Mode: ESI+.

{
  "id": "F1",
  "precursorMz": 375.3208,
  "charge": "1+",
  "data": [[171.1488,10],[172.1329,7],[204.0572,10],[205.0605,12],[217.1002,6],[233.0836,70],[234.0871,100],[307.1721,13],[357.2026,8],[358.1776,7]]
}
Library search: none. No confident formula. By mass alone: 172.1329 C9H18NO2+, 171.1488 C9H19N2O+. It comes off at 267 s.

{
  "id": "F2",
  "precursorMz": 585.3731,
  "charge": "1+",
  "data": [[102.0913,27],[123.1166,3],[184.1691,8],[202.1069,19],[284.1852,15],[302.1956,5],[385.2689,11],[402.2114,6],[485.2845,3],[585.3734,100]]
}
C30H53N2O9+; most likely C30H52N2O9 as [M+H]+. No structure assigned. It comes off at 241 s.
Fragment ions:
  585.3734 C30H53N2O9+ (precursor)
  485.2845 C24H41N2O8+
  402.2114 C19H32NO8+
  385.2689 C20H37N2O5+
  302.1956 C15H28NO5+
  284.1852 C15H26NO4+
  202.1069 C9H16NO4+
  184.1691 C11H22NO+
  123.1166 C9H15+
  102.0913 C5H12NO+

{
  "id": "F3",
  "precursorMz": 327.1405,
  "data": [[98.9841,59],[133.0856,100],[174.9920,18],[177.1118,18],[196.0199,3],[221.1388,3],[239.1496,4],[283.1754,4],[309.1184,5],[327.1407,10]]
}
Ion formula probably C14H24NaO7+. This spectrum alone may not be enough to confirm it. It comes off at 227 s.
Fragment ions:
  327.1407 C14H24NaO7+ (precursor)
  177.1118 C8H17O4+
  133.0856 C6H13O3+

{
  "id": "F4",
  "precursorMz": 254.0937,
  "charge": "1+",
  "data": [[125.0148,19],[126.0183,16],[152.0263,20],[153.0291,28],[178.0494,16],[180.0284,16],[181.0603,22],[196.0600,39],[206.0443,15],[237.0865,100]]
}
Composition C13H17ClNO2+; not identified further. A better scan would help confirm this. Much of the strong signal is not assigned to this ion. It comes off at 254 s.

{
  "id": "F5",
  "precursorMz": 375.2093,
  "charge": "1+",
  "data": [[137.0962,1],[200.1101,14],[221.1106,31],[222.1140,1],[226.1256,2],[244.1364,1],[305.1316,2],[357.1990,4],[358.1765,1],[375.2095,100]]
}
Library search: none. Formula candidates: C21H31N2O2S+ (score 0.44, explains 85%). Mass differences fit H2O to 357.1990. It comes off at 352 s.

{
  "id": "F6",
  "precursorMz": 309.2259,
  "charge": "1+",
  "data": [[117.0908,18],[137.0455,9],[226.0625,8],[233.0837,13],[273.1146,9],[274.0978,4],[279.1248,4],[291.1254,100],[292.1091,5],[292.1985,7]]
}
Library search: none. No confident formula. By mass alone: 117.0908 C6H13O2+. It comes off at 287 s.

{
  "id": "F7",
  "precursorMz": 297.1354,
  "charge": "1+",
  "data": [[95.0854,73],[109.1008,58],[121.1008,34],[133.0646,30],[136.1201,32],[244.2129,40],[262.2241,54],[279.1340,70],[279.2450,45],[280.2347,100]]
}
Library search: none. No confident formula. By mass alone: 121.1008 C9H13+, 109.1008 C8H13+, 95.0854 C7H11+. It comes off at 345 s.

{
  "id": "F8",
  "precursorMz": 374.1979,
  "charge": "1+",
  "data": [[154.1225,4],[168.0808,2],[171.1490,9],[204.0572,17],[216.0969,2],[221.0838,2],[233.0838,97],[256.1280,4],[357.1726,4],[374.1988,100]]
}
C21H29ClN3O+; most likely C21H28ClN3O as [M+H]+. No structure assigned. It comes off at 285 s.
Fragment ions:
  374.1988 C21H29ClN3O+ (precursor)
  233.0838 C13H14ClN2+
  204.0572 C12H11ClN+
  171.1490 C9H19N2O+

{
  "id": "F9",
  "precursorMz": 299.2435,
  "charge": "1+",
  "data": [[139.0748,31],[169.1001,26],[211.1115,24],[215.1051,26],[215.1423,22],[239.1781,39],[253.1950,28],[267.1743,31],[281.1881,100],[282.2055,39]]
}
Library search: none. No confident formula. It comes off at 246 s.

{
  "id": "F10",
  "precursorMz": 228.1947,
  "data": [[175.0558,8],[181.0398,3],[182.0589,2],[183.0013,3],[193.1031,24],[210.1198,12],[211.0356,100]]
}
Composition C13H26NO2+; not identified further. Much of the strong signal is not assigned to this ion. It comes off at 360 s.

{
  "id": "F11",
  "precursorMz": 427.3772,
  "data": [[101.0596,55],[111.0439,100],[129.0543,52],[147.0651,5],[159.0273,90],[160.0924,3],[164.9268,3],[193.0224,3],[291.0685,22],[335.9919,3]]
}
Ion formula probably C26H51O4+. This spectrum alone may not be enough to confirm it. It comes off at 228 s.
Fragment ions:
  147.0651 C6H11O4+
  129.0543 C6H9O3+
  111.0439 C6H7O2+
  101.0596 C5H9O2+

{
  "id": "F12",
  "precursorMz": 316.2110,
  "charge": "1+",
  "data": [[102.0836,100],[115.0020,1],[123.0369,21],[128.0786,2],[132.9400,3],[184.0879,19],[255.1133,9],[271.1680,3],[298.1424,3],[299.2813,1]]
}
Composition C16H30NO5+; not identified further. A better scan would help confirm this. Much of the strong signal is not assigned to this ion. It comes off at 267 s.

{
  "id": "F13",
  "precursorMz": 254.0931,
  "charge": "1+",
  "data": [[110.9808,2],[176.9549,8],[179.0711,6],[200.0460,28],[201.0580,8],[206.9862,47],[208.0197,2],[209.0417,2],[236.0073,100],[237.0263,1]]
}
Composition C13H17ClNO2+; not identified further. A better scan would help confirm this. Much of the strong signal is not assigned to this ion. It comes off at 366 s.

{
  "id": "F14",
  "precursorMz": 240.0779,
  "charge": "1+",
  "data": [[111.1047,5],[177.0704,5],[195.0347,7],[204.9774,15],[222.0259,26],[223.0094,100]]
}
Composition C12H15ClNO2+; not identified further. A better scan would help confirm this. Much of the strong signal is not assigned to this ion. It comes off at 258 s.

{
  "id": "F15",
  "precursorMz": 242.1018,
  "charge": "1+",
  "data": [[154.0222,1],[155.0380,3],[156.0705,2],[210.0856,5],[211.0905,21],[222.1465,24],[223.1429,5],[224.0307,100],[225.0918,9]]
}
Ion formula probably C11H16NO5+. A better scan would help confirm this. Much of the strong signal is not assigned to this ion. It comes off at 387 s.

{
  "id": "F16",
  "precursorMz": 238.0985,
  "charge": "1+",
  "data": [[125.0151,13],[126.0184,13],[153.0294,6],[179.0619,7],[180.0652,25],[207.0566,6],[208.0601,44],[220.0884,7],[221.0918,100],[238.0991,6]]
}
Composition C13H17ClNO+; not identified further. Much of the strong signal is not assigned to this ion. It comes off at 380 s.

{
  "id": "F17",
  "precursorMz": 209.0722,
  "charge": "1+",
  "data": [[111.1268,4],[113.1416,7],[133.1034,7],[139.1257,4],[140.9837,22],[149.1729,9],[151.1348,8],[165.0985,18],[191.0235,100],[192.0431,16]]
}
Composition C12H14ClO+; not identified further. A better scan would help confirm this. Much of the strong signal is not assigned to this ion. It comes off at 315 s.

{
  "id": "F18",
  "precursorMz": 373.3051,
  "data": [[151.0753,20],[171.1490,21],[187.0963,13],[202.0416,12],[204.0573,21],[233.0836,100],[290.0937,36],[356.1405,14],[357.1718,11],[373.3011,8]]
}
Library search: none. No confident formula. By mass alone: 171.1490 C9H19N2O+. It comes off at 300 s.

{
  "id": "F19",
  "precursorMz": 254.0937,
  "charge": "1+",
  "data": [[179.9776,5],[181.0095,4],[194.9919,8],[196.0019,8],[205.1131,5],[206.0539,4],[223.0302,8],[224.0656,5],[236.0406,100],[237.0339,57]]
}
Composition C13H17ClNO2+; not identified further. A better scan would help confirm this. Much of the strong signal is not assigned to this ion. It comes off at 254 s.

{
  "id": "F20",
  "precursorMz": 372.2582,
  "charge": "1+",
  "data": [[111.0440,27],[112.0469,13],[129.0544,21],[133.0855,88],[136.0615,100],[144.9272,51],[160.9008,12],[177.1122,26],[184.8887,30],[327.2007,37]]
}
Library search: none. No confident formula. Mass differences fit C2H7N to 327.2007. By mass alone: 136.0615 C5H6N5+, 129.0544 C6H9O3+, 111.0440 C6H7O2+. Often a marker: 136.0615 (protonated adenine); isomers are possible. It comes off at 237 s.

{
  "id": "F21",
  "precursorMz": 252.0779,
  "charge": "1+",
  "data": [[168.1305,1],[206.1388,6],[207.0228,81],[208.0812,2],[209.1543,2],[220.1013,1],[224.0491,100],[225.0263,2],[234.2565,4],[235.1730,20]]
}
Composition C13H15ClNO2+; not identified further. A better scan would help confirm this. Much of the strong signal is not assigned to this ion. It comes off at 345 s.

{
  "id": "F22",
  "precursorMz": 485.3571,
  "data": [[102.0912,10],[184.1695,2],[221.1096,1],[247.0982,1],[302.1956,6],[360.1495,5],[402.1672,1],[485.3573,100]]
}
C26H49N2O6+; most likely C26H48N2O6 as [M+H]+. No structure assigned. It comes off at 298 s.
Fragment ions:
  485.3573 C26H49N2O6+ (precursor)
  302.1956 C15H28NO5+
  184.1695 C11H22NO+
  102.0912 C5H12NO+
Structure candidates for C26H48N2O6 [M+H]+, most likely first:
  CC1(C)CC(OC(=O)CCC(=O)OC2CC(C)(C)N(CCO)C(C)(C)C2)CC(C)(C)N1CCO (0.49)
  CCON1C(C)(C)CC(OC(=O)CCC(=O)OC2CC(C)(C)N(OCC)C(C)(C)C2)CC1(C)C (0.08)
  other (0.43)

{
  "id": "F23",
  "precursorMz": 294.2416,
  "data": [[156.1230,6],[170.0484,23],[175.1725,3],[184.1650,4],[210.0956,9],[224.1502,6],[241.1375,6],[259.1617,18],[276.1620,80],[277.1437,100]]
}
Composition C18H32NO2+; not identified further. A better scan would help confirm this. Much of the strong signal is not assigned to this ion. It comes off at 357 s.

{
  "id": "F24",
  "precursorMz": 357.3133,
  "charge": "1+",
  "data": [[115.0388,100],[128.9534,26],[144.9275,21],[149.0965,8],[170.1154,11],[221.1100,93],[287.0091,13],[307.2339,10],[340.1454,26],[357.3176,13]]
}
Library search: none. No confident formula. By mass alone: 149.0965 C10H13O+, 115.0388 C5H7O3+. It comes off at 323 s.

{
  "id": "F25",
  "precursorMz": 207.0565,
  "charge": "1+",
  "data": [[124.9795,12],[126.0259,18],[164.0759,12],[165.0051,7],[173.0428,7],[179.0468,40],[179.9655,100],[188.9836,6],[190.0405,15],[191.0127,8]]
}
Composition C12H12ClO+; not identified further. A better scan would help confirm this. Much of the strong signal is not assigned to this ion. It comes off at 342 s.

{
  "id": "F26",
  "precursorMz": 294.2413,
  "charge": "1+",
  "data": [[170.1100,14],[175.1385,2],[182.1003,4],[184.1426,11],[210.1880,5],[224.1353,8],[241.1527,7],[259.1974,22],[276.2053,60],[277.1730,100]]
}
Ion formula probably C18H32NO2+. A better scan would help confirm this. Much of the strong signal is not assigned to this ion. It comes off at 291 s.

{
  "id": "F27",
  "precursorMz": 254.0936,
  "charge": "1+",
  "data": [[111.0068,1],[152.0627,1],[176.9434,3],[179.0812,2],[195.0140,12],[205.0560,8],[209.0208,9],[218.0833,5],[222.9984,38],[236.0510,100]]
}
Composition C13H17ClNO2+; not identified further. A better scan would help confirm this. Much of the strong signal is not assigned to this ion. It comes off at 266 s.

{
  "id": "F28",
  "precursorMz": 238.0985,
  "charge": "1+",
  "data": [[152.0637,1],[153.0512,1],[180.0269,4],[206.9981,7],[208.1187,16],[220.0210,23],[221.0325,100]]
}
Composition C13H17ClNO+; not identified further. A better scan would help confirm this. Much of the strong signal is not assigned to this ion. It comes off at 380 s.

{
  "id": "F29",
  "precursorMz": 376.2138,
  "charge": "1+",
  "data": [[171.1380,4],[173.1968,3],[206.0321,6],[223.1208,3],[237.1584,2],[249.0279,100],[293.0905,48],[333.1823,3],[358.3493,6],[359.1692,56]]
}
Ion formula probably C21H31ClN3O+. A better scan would help confirm this. Much of the strong signal is not assigned to this ion. It comes off at 341 s.

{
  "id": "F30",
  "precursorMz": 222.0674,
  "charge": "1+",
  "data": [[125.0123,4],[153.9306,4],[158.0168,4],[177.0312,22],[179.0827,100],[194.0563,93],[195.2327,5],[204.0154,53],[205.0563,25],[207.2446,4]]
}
Composition C12H13ClNO+; not identified further. A better scan would help confirm this. Much of the strong signal is not assigned to this ion. It comes off at 243 s.

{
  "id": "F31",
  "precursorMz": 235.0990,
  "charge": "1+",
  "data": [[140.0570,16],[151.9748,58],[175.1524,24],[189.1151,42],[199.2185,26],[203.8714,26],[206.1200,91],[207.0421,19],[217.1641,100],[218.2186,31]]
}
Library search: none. No confident formula. It comes off at 318 s.

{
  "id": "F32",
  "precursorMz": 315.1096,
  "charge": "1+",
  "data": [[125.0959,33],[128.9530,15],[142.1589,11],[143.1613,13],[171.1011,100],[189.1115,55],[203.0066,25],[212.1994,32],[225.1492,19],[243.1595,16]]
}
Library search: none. No confident formula. By mass alone: 125.0959 C8H13O+. It comes off at 337 s.

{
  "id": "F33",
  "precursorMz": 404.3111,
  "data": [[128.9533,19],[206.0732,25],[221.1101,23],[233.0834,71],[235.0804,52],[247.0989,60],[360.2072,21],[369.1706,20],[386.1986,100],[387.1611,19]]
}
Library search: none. No confident formula. It comes off at 321 s.

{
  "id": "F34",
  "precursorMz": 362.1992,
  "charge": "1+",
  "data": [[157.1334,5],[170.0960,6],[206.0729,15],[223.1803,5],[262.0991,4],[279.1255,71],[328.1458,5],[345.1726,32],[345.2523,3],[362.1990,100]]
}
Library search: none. Formula candidates: C20H29ClN3O+ (score 0.29, explains 88%). Mass differences fit NH3 to 345.1726. By mass alone: 170.0960 C12H12N+, 157.1334 C8H17N2O+. It comes off at 327 s.

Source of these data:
Organism or sample type: Mus musculus
Mass spectrometer: LTQ Orbitrap Velos
Preparation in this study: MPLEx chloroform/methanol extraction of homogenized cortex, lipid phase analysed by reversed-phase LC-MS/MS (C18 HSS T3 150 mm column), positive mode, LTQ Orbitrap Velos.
This injection: method: LC-MS/MS lipidomics, positive mode, C18 150 mm; extract: MPLEx chloroform/methanol, lipid phase; treatment: West Nile virus E218A mutant; time: 4 days; material: brain cortex; strain: C57BL/6J
Project: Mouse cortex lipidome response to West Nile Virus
Keywords: omics, lipidomics, WNV
